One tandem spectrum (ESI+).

Spectrum(id="S1", precursorMz=485.3603, z="1+", msms=[(52.039,22),(53.929,34),(57.071,97,"C4H9+"),(59.061,243,"C2H7N2+"),(67.055,26,"C5H7+"),(71.086,102,"C5H11+"),(85.102,33,"C6H13+"),(88.113,56,"C5H14N+"),(89.060,53),(91.930,34),(95.086,36,"C7H11+"),(101.060,37,"C5H9O2+"),(102.129,36,"C6H16N+"),(105.111,35),(165.078,25,"C6H13O5+"),(275.744,25),(451.034,30),(455.258,36),(485.362,999,"C26H49N2O6+ precursor")])
Assignment: Best ion formula, uncertain: C26H49N2O6+. Another ion of the same compound would help confirm this. Confidence 0.51. tR 4.7 min.

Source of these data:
Organism: Homo sapiens
Instrument: Q-Exactive
Preparation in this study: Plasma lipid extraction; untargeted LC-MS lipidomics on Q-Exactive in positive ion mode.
Material: plasma
Clinical group: normal control
Method: positive mode LC-MS, Q-Exactive
Project: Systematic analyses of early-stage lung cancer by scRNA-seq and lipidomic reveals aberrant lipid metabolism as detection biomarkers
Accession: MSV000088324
